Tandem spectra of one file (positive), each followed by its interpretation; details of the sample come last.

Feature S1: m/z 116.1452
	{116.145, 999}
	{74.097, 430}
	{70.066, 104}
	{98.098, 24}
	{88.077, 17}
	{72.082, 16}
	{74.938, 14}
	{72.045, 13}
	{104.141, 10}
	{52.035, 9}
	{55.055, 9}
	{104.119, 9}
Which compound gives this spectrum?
Neutral losses: C3H6 to 74.097. Fragments with one fitting formula: 74.097 C4H12N+. RT 200 s.

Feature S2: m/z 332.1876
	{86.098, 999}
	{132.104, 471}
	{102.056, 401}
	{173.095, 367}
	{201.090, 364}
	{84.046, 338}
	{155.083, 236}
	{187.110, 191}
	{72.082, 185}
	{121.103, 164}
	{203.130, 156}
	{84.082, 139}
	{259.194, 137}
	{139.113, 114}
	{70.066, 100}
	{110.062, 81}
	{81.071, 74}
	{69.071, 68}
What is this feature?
Fragments with one fitting formula: 139.113 C9H15O+, 86.098 C5H12N+, 81.071 C6H9+, 72.082 C4H10N+, 70.066 C4H8N+, 69.071 C5H9+. RT 201 s.

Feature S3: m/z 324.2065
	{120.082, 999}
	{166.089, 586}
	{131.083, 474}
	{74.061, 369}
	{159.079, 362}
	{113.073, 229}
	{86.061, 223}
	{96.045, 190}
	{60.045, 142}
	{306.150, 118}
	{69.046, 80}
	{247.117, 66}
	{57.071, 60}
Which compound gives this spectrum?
Fragments with one fitting formula: 96.045 C5H6NO+, 86.061 C4H8NO+, 74.061 C3H8NO+, 69.046 C3H5N2+, 60.045 C2H6NO+, 57.071 C4H9+. RT 202 s.

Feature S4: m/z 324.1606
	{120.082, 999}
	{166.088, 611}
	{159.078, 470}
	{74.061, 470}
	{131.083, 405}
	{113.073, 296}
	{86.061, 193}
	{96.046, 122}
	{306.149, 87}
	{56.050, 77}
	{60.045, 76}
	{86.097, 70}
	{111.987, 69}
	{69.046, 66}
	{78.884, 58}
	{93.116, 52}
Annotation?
Fragments with one fitting formula: 86.097 C5H12N+, 86.061 C4H8NO+, 74.061 C3H8NO+, 60.045 C2H6NO+, 56.050 C3H6N+. RT 202 s.

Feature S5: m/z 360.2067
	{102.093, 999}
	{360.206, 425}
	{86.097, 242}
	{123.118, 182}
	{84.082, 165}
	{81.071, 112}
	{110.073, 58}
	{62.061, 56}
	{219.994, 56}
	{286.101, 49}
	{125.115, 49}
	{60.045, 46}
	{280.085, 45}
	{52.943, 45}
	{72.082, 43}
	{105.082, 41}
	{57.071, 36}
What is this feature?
Fragments with one fitting formula: 86.097 C5H12N+, 84.082 C5H10N+, 81.071 C6H9+, 62.061 C2H8NO+. RT 203 s.

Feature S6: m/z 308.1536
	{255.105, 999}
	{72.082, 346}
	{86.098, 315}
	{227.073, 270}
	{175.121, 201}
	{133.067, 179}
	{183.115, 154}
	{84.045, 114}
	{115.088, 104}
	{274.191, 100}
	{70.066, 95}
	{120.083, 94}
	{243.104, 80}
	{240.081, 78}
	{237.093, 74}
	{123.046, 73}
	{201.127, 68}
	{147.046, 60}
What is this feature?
Fragments with one fitting formula: 86.098 C5H12N+, 84.045 C4H6NO+, 72.082 C4H10N+, 70.066 C4H8N+. Formula candidates: C13H26NO5S+ (57% of fragment height). RT 209 s.

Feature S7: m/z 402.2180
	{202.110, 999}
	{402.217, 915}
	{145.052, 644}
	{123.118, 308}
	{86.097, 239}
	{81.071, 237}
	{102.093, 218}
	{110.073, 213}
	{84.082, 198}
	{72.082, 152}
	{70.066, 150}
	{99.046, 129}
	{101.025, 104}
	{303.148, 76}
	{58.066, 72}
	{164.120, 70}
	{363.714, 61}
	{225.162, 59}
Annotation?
Fragments with one fitting formula: 86.097 C5H12N+, 84.082 C5H10N+, 81.071 C6H9+, 72.082 C4H10N+, 70.066 C4H8N+, 58.066 C3H8N+. RT 211 s.

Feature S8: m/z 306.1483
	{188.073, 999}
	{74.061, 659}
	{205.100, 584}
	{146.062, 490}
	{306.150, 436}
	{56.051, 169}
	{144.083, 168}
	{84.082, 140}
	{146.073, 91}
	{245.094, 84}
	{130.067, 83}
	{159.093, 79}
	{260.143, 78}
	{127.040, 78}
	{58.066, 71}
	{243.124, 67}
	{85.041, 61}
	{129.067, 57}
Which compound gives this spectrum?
C12H24N3O4S+; most likely C12H23N3O4S as [M+H]+. No structure assigned. A better scan would help confirm this. RT 211 s.
Annotated peaks: 56.051: C3H6N+; 58.066: C3H8N+; 74.061: C3H8NO+; 84.082: C5H10N+; 127.040: C6H7O3+ (C6H17N3OS lost); 188.073: C8H14NO2S+ (C4H10N2O2 lost); 205.100: C8H17N2O2S+ (C4H7NO2 lost); 245.094: C10H17N2O3S+ (C2H7NO lost); 260.143: C11H22N3O2S+ (CH2O2 lost); 306.150: precursor
Chance of each structure for C12H23N3O4S [M+H]+: Val-Gly-Met, CSCCC(NC(=O)CNC(=O)C(N)C(C)C)C(=O)O: 0.15; Gly-Val-Met, CSCCC(NC(=O)C(NC(=O)CN)C(C)C)C(=O)O: 0.06; other: 0.79

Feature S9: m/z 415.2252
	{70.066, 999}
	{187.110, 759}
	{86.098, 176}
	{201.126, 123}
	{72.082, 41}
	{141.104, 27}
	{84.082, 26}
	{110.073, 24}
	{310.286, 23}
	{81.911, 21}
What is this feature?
Fragments with one fitting formula: 70.066 C4H8N+. RT 212 s.

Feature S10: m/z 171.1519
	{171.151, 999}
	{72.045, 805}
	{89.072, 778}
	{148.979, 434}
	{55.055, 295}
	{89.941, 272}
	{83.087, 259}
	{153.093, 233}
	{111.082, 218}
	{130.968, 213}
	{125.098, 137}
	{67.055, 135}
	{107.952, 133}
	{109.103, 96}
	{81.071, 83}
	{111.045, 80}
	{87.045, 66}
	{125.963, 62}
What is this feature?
Fragments with one fitting formula: 89.072 C3H9N2O+, 83.087 C6H11+, 81.071 C6H9+, 72.045 C3H6NO+, 67.055 C5H7+, 55.055 C4H7+. RT 213 s.

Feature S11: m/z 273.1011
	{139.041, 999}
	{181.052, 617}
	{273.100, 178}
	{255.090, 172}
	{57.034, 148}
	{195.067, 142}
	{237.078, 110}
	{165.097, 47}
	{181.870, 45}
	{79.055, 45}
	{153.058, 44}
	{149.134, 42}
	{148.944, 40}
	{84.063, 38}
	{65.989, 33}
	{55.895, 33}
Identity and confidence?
Neutral losses: H2O to 255.090. Formula candidates: C11H18N2O4P+ (73% of fragment height). If right, neutral C11H17N2O4P, [M+H]+. If C11H18N2O4P+: peaks explained: 255.090 C11H16N2O3P+, 79.055 C6H7+, 57.034 C3H5O+. RT 215 s.

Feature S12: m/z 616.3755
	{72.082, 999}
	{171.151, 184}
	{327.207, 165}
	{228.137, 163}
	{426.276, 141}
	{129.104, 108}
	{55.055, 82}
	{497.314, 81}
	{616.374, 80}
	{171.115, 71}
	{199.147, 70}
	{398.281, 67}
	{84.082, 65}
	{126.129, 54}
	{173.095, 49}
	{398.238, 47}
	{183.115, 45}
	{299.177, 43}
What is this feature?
Fragments with one fitting formula: 84.082 C5H10N+, 72.082 C4H10N+, 55.055 C4H7+. RT 217 s.

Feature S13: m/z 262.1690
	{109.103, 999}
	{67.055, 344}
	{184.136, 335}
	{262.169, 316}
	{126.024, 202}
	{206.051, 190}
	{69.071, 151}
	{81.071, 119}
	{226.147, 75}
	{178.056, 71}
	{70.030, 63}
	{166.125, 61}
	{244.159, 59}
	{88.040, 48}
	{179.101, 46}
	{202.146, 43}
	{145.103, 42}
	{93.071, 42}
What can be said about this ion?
Fragments with one fitting formula: 81.071 C6H9+, 70.030 C3H4NO+, 69.071 C5H9+, 67.055 C5H7+. RT 218 s.

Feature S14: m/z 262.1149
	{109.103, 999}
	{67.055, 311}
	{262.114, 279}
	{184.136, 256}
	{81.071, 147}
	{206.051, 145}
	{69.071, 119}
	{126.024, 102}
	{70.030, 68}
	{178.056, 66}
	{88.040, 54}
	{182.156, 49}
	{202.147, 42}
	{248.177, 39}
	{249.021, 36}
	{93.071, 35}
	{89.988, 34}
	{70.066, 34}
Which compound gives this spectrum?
Neutral losses: C4H8 to 206.051. RT 218 s.

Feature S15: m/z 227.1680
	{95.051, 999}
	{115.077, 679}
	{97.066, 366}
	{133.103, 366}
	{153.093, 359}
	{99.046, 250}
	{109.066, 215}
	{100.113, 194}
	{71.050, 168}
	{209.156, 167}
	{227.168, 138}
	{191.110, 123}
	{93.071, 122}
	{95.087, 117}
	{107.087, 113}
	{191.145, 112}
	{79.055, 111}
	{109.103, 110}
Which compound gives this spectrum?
Neutral losses: H2O to 209.156. RT 219 s.

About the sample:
Organism or sample type: Mus musculus
Instrument: Q Exactive
Dataset: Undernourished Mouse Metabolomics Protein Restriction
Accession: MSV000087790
